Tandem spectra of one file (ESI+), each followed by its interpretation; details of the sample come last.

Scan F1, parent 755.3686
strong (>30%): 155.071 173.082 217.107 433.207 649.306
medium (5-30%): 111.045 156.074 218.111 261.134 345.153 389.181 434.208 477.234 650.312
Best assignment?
Likely formula C34H58O18 ([M+H]+, ion C34H59O18+). tR 325 s.
Fragment ions: 111.045 C6H7O2+ | 173.082 C8H13O4+ | 217.107 C10H17O5+ | 261.134 C12H21O6+ | 345.153 C16H25O8+ | 389.181 C18H29O9+ | 433.207 C20H33O10+ | 477.234 C22H37O11+ | 649.306 C30H49O15+

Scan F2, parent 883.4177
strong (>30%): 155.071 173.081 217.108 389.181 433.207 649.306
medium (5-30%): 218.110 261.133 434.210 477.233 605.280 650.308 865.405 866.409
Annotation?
Tentative composition C40H67O21+. tR 358 s.
Fragment ions: 173.081 C8H13O4+ | 217.108 C10H17O5+ | 261.133 C12H21O6+ | 389.181 C18H29O9+ | 433.207 C20H33O10+ | 477.233 C22H37O11+ | 605.280 C28H45O14+ | 649.306 C30H49O15+ | 865.405 C40H65O20+ (loss of H2O)

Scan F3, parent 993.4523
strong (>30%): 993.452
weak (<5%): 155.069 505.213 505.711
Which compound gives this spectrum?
Likely formula C44H74O23 ([M+Na]+, ion C44H74NaO23+). Another ion of the same compound would help confirm this. tR 360 s.

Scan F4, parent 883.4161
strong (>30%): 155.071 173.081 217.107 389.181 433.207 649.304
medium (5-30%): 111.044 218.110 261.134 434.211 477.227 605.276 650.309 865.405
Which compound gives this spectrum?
Tentative composition C40H67O21+. tR 360 s.
Fragment ions: 111.044 C6H7O2+ | 173.081 C8H13O4+ | 217.107 C10H17O5+ | 261.134 C12H21O6+ | 389.181 C18H29O9+ | 433.207 C20H33O10+ | 605.276 C28H45O14+ | 649.304 C30H49O15+ | 865.405 C40H65O20+ (loss of H2O)

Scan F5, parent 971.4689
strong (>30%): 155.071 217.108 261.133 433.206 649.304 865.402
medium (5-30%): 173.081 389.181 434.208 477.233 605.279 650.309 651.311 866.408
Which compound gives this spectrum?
Tentative composition C44H75O23+. Another ion of the same compound would help confirm this. tR 361 s.
Fragment ions: 173.081 C8H13O4+ | 217.108 C10H17O5+ | 261.133 C12H21O6+ | 389.181 C18H29O9+ | 433.206 C20H33O10+ | 605.279 C28H45O14+ | 649.304 C30H49O15+ | 865.402 C40H65O20+

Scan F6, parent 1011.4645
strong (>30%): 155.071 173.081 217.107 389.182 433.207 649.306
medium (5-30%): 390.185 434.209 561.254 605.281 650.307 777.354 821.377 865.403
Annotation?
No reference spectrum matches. Formula: undetermined. Neutral losses: C6H10O4 to 865.403. tR 386 s.

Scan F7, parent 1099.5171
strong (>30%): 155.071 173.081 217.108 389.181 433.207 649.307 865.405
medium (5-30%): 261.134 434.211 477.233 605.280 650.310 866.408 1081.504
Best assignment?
Tentative composition C50H83O26+. tR 388 s.
Fragment ions: 173.081 C8H13O4+ | 217.108 C10H17O5+ | 261.134 C12H21O6+ | 389.181 C18H29O9+ | 433.207 C20H33O10+ | 477.233 C22H37O11+ | 605.280 C28H45O14+ | 649.307 C30H49O15+ | 1081.504 C50H81O25+ (loss of H2O)

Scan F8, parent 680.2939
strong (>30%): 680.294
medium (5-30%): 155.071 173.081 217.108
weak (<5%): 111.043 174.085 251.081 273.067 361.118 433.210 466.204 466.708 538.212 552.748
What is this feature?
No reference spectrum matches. Candidate ion formulas, none certain: C33H46NO14+ 0.18. tR 412 s.

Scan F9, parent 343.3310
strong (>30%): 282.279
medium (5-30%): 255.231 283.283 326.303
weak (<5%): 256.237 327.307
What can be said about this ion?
Likely formula C20H42N2O2 ([M+H]+, ion C20H43N2O2+). tR 428 s.
Fragment ions: 255.231 C16H31O2+ (loss of C4H12N2) | 282.279 C18H36NO+ (loss of C2H7NO) | 326.303 C20H40NO2+ (loss of NH3)
Structure candidates for C20H42N2O2 [M+H]+, most likely first: N-[2-(2-hydroxyethylamino)ethyl]hexadecanamide, CCCCCCCCCCCCCCCC(=O)NCCNCCO, p=30% | CCCCCCCCCCCCCCCC(=O)N(CCN)CCO (in silico), p=9% | none of these, p=61%

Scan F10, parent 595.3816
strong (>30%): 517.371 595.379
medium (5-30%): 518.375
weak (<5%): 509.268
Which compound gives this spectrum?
Tentative composition C33H55O9+. A better scan would help confirm this. tR 491 s.

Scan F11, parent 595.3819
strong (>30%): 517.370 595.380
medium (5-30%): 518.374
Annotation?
Tentative composition C33H55O9+. A better scan would help confirm this. tR 494 s.

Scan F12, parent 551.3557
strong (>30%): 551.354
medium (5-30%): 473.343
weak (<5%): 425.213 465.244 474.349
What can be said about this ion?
Tentative composition C29H52NaO8+. tR 494 s.

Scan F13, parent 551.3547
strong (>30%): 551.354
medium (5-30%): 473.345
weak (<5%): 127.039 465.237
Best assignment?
The ion is C29H52NaO8+. A better scan would help confirm this. tR 495 s.

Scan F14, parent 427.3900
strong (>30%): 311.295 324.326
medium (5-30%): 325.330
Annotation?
Tentatively carboxymethyl-dimethyl-[3-(octadecanoylamino)propyl]azanium, CCCCCCCCCCCCCCCCCC(=O)NCCC[N+](C)(C)CC(=O)[O-] or a related isomer (C25H50N2O3, [M+H]+). tR 500 s.
Fragment ions: 311.295 C20H39O2+ | 324.326 C21H42NO+
Structure candidates for C25H50N2O3 [M+H]+, most likely first: carboxymethyl-dimethyl-[3-(octadecanoylamino)propyl]azanium, CCCCCCCCCCCCCCCCCC(=O)NCCC[N+](C)(C)CC(=O)[O-], p=53% | none of these, p=47%

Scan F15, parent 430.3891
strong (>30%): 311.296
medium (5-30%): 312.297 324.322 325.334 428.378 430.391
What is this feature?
Tentatively bis(2-hydroxyethyl)-methyl-(2-octadecanoyloxyethyl)azanium, CCCCCCCCCCCCCCCCCC(=O)OCC[N+](C)(CCO)CCO or a related isomer (C25H52NO4, [M]+). tR 503 s.
Fragment ions: 311.296 C20H39O2+ | 430.391 C25H52NO4+ precursor
Structure candidates, most likely first: bis(2-hydroxyethyl)-methyl-(2-octadecanoyloxyethyl)azanium, CCCCCCCCCCCCCCCCCC(=O)OCC[N+](C)(CCO)CCO as [M]+, p=61% | 2-(2-prop-2-enoxyethoxy)ethyl octadecanoate, C=CCOCCOCCOC(=O)CCCCCCCCCCCCCCCCC as [M+NH4]+, p=4% | 2-[2-[2-(methylamino)ethoxy]ethoxy]ethyl octadecanoate, CCCCCCCCCCCCCCCCCC(=O)OCCOCCOCCNC as [M+H]+, p=3% | none of these, p=32%

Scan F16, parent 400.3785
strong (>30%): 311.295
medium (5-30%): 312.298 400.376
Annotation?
Tentatively 2-hydroxyethyl-dimethyl-(2-octadecanoyloxyethyl)azanium, CCCCCCCCCCCCCCCCCC(=O)OCC[N+](C)(C)CCO or a related isomer (C24H50NO3, [M]+). tR 511 s.
Fragment ions: 311.295 C20H39O2+ (loss of C4H11NO) | 400.376 C24H50NO3+ precursor
Structure candidates for C24H50NO3 [M]+, most likely first: 2-hydroxyethyl-dimethyl-(2-octadecanoyloxyethyl)azanium, CCCCCCCCCCCCCCCCCC(=O)OCC[N+](C)(C)CCO, p=59% | none of these, p=41%

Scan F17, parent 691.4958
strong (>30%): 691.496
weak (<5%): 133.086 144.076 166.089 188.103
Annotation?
Likely formula C35H72O11 ([M+Na]+, ion C35H72NaO11+). A better scan would help confirm this. tR 585 s.
Fragment ions: 133.086 C6H13O3+ | 691.496 C35H72NaO11+ precursor
Structure candidates for C35H72O11 [M+Na]+, most likely first: CCCCCCCCCCCCCCCOCCOCCOCCOCCOCCOCCOCCOCCOCCOCCO, p=32% | CCCCCCCCCCCCCOCCOCCOCCOCCOCCOCCOCCOCCOCCOCCOCC, p=6% | CCCCCCCCCCCCOCC(C)OCC(C)OCC(C)OCCOCCOCCOCCOCCOCCOCCO, p=3% | none of these, p=59%

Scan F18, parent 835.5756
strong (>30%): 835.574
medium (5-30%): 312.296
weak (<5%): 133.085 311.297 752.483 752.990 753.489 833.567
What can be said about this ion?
Likely formula C42H84O14 ([M+Na]+, ion C42H84NaO14+). tR 633 s.

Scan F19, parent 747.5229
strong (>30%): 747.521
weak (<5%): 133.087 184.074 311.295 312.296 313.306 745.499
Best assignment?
Tentative composition C38H76NaO12+. tR 636 s.
Fragment ions: 133.087 C6H13O3+ | 311.295 C20H39O2+ | 313.306 C20H41O2+ | 747.521 C38H76NaO12+ precursor
Structure candidates for C38H76O12 [M+Na]+, most likely first: CCCCCCCCCCCCCCCCCC(=O)OCCOCCOCCOCCOCCOCCOCCOCCOCCOCCO, p=41% | none of these, p=59%

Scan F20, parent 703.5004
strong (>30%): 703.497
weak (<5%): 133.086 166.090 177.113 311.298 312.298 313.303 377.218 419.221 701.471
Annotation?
Tentative composition C36H72NaO11+. Another ion of the same compound would help confirm this. tR 638 s.
Fragment ions: 133.086 C6H13O3+ | 177.113 C8H17O4+ | 311.298 C20H39O2+ | 419.221 C18H36NaO9+ | 703.497 C36H72NaO11+ precursor

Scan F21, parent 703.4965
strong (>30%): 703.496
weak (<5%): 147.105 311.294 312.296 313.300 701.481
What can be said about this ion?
Tentative composition C36H72NaO11+. Another ion of the same compound would help confirm this. tR 641 s.

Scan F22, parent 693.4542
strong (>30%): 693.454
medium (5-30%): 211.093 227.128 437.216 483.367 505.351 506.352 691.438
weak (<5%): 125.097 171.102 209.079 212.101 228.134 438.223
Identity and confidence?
Tentative composition C37H66NaO10+. tR 648 s.
Fragment ions: 125.097 C8H13O+ | 171.102 C9H15O3+ | 211.093 C9H16NaO4+ | 227.128 C12H19O4+ | 437.216 C21H34NaO8+ | 693.454 C37H66NaO10+ precursor

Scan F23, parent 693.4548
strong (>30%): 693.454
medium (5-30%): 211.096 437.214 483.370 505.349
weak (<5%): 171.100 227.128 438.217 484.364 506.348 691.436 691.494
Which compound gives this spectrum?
Tentative composition C37H66NaO10+. tR 650 s.
Fragment ions: 437.214 C21H34NaO8+ | 693.454 C37H66NaO10+ precursor

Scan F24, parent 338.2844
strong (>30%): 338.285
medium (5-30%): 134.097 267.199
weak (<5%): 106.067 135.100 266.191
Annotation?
Likely CC(C)(C)CC(C)(C)c1ccc(Nc2ccc(C(C)(C)C)cc2)cc1 (C24H35N, [M+H]+). tR 652 s.
Fragment ions: 134.097 C9H12N+ | 266.191 C19H24N+ (loss of C5H12) | 338.285 C24H36N+ precursor
Structure candidates for C24H35N [M+H]+, most likely first: CC(C)(C)CC(C)(C)c1ccc(Nc2ccc(C(C)(C)C)cc2)cc1, p=75% | none of these, p=25%

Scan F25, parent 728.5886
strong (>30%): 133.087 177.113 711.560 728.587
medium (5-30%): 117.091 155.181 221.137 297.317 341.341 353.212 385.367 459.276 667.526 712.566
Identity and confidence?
Tentatively CCCCCCCCCCCCCCCCCCOCCOCCOCCOCCOCCOCCOCCOCCOCCOCCO or a related isomer (C38H78O11, [M+NH4]+). A better scan would help confirm this. tR 668 s.
Fragment ions: 117.091 C6H13O2+ | 155.181 C11H23+ | 297.317 C20H41O+ | 341.341 C22H45O2+ | 385.367 C24H49O3+ | 459.276 C20H43O11+ | 711.560 C38H79O11+ (loss of NH3) | 728.587 C38H82NO11+ precursor
Structure candidates for C38H78O11 [M+NH4]+, most likely first: CCCCCCCCCCCCCCCCCCOCCOCCOCCOCCOCCOCCOCCOCCOCCOCCO, p=31% | none of these, p=69%

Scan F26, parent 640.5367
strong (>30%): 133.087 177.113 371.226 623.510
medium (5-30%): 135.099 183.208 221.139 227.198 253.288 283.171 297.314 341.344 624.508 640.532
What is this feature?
Tentatively CCCCCCCCCCCCCCCCCCOCCOCCOCCOCCOCCOCCOCCOCCO or a related isomer (C34H70O9, [M+NH4]+). tR 673 s.
Fragment ions: 253.288 C18H37+ | 297.314 C20H41O+ | 341.344 C22H45O2+ | 371.226 C16H35O9+ | 623.510 C34H71O9+ (loss of NH3) | 624.508 C33H70NO9+ (loss of CH4) | 640.532 C34H74NO9+ precursor
Structure candidates for C34H70O9 [M+NH4]+, most likely first: CCCCCCCCCCCCCCCCCCOCCOCCOCCOCCOCCOCCOCCOCCO, p=51% | none of these, p=49%

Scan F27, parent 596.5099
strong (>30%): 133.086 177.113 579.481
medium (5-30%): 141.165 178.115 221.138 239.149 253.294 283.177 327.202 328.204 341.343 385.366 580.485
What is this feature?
Tentatively CCCCCCCCCCCCCCCCCCOCCOCCOCCOCCOCCOCCOCCO or a related isomer (C32H66O8, [M+NH4]+). tR 673 s.
Fragment ions: 141.165 C10H21+ | 239.149 C10H23O6+ | 283.177 C12H27O7+ | 327.202 C14H31O8+ | 579.481 C32H67O8+ (loss of NH3)
Structure candidates for C32H66O8 [M+NH4]+, most likely first: CCCCCCCCCCCCCCCCCCOCCOCCOCCOCCOCCOCCOCCO, p=52% | none of these, p=48%

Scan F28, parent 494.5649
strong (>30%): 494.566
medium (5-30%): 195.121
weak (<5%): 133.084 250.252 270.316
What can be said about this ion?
Tentative composition C34H72N+. tR 726 s.

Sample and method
Species named by the depositors: Homo sapiens
MS platform: maXis
Material: child mattress dust
Health: no asthma
Study: Mattress Dust
Accession: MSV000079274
